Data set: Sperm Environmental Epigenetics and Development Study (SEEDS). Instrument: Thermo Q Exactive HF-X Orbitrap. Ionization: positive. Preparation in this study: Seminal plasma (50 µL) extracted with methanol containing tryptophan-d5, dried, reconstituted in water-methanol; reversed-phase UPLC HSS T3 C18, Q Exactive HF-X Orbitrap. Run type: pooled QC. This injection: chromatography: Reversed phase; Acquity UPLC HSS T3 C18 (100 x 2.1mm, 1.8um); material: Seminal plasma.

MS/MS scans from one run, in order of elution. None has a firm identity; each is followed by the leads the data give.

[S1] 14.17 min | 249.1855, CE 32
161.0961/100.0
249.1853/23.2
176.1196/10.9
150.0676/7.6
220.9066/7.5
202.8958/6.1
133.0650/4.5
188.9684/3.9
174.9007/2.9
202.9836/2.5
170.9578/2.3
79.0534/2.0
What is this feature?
Tentative composition C16H25O2+. This scan alone may not settle the call. (p = 0.75) The spectrum may be mixed.
Peak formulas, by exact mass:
- 249.1853 C16H25O2+ precursor
- 176.1196 C12H16O+•
- 161.0961 C11H13O+ (C5H12O lost)
- 133.0650 C9H9O+ (C7H16O lost)

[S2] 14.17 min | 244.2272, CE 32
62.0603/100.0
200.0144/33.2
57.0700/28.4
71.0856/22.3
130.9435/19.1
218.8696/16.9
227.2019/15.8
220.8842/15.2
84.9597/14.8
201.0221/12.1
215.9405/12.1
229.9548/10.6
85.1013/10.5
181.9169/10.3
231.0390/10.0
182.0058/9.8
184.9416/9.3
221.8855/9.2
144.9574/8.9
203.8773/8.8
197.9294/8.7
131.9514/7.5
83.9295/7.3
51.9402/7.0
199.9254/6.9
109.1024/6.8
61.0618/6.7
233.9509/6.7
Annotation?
Likely formula C14H29NO2 ([M+H]+, ion C14H30NO2+). The spectrum may be mixed.

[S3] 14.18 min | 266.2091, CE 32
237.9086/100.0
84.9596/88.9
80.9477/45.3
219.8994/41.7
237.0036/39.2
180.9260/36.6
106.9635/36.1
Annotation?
The ion is C14H29NNaO2+. This ion alone may not settle the call. Much of the strong signal is not assigned to this ion.

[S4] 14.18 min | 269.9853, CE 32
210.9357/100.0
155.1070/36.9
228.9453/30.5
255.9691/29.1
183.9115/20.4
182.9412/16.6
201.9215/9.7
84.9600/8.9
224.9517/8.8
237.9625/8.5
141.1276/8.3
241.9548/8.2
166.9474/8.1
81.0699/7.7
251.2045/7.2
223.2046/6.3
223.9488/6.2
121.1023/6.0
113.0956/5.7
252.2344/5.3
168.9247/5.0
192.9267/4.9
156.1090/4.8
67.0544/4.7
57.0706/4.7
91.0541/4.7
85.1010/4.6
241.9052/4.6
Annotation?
Likely inorganic or metal-containing ion. (p = 0.80)

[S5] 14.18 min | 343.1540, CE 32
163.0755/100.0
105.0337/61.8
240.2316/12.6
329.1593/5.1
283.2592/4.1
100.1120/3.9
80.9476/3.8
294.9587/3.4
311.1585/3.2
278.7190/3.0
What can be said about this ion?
[M+H]+ of C20H22O5; best candidate, uncertain: Di(propylene glycol) dibenzoate, CC(COCC(C)OC(=O)c1ccccc1)OC(=O)c1ccccc1. Class: Benzene and substituted derivatives. (p = 0.59).
Peak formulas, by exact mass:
- 163.0755 C10H11O2+ (C10H12O3 lost)
- 105.0337 C7H5O+
Possible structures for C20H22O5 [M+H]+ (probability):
- Di(propylene glycol) dibenzoate, CC(COCC(C)OC(=O)c1ccccc1)OC(=O)c1ccccc1 (59%)
- 2-(2-benzoyloxypropoxy)propyl benzoate, CC(COC(=O)c1ccccc1)OCC(C)OC(=O)c1ccccc1 (11%)
- 3-(3-benzoyloxypropoxy)propyl benzoate, O=C(OCCCOCCCOC(=O)c1ccccc1)c1ccccc1 (10%)
- 2-(1-benzoyloxypropan-2-yloxy)propyl benzoate, CC(COC(=O)c1ccccc1)OC(C)COC(=O)c1ccccc1 (9%)
- none of these (11%)

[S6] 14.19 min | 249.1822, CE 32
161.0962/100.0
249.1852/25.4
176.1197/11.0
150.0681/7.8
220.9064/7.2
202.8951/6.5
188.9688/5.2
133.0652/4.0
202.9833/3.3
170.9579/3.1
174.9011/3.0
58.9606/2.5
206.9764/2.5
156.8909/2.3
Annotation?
Tentative composition C16H25O2+. Possibly formed in the source. (p = 0.77) The spectrum may be mixed.
Peak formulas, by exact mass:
- 249.1852 C16H25O2+ precursor
- 176.1197 C12H16O+•
- 161.0962 C11H13O+ (C5H12O lost)
- 133.0652 C9H9O+ (C7H16O lost)

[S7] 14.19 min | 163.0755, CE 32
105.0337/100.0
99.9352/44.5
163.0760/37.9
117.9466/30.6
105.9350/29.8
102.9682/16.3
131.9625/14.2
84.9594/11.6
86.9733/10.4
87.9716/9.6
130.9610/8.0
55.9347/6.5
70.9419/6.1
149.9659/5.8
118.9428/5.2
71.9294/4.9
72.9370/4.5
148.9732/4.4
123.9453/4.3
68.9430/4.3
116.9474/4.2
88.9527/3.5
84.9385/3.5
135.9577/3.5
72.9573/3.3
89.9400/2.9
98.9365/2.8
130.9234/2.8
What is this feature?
The ion is C10H11O2+. Possibly formed in the source. The spectrum may be mixed.

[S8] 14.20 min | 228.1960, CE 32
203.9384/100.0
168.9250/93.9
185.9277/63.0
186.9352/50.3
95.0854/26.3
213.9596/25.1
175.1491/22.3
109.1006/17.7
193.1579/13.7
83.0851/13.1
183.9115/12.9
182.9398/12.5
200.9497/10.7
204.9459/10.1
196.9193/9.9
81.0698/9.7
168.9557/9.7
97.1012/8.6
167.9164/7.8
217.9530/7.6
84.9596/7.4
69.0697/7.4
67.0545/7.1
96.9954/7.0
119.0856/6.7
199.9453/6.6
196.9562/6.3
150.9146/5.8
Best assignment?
Tentative composition C13H26NO2+. The call may need more than this one scan. Much of the strong signal is not assigned to this ion. The spectrum may be mixed.

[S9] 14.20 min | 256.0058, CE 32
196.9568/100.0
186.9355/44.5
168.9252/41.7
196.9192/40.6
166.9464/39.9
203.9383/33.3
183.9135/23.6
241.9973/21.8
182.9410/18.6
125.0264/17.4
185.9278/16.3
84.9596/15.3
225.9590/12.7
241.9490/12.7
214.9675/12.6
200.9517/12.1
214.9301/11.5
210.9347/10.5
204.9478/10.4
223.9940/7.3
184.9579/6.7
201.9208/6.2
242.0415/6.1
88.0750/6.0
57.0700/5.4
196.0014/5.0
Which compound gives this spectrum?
Likely inorganic or metal-containing ion. (p = 0.80) The spectrum may be mixed.

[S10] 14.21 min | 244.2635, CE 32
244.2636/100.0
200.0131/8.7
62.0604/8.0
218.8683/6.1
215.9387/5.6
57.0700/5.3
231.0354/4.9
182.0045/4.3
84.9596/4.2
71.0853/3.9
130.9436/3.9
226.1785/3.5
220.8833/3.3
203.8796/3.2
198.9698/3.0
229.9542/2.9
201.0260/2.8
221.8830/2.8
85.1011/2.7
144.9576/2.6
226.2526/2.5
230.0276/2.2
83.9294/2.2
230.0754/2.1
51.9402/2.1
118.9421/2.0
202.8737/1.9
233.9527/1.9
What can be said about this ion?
Likely formula C15H33NO ([M+H]+, ion C15H34NO+). The spectrum may be mixed.

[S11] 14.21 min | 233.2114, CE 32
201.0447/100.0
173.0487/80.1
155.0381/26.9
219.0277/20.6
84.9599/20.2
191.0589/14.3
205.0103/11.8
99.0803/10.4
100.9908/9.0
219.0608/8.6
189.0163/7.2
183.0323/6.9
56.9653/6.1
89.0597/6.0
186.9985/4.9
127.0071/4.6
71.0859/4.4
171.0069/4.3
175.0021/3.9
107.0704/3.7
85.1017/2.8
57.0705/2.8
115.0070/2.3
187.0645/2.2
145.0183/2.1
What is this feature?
Tentative composition C13H29O3+. The call may need more than this one scan. Much of the strong signal is not assigned to this ion. The spectrum may be mixed.

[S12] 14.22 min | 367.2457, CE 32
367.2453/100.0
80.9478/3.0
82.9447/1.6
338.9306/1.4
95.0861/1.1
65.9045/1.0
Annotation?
The ion is C19H36NaO5+. This ion alone may not settle the call.

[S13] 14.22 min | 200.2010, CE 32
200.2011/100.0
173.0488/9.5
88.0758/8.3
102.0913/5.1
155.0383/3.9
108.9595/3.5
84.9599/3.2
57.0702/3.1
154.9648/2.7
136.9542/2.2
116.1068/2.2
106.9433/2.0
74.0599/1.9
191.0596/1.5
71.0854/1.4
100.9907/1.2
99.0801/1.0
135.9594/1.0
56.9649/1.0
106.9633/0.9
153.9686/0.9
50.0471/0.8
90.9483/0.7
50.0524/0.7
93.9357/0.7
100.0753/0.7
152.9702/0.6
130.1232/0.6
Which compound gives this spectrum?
Likely formula C12H25NO ([M+H]+, ion C12H26NO+).

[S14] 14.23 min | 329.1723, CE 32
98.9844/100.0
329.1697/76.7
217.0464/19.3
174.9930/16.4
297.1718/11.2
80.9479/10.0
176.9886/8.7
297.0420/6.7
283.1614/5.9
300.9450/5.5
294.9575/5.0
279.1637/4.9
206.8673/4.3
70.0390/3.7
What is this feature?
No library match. Ranked ion formulas (unconfirmed): C13H30O7P+, score 0.23.

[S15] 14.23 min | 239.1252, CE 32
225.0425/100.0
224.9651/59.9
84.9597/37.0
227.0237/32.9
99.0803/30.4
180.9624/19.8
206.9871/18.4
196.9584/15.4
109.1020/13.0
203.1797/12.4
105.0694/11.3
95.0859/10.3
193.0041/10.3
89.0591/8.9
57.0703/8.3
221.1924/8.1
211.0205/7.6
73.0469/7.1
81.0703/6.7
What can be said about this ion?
Likely metal adduct ion. (p = 0.93) The spectrum may be mixed.
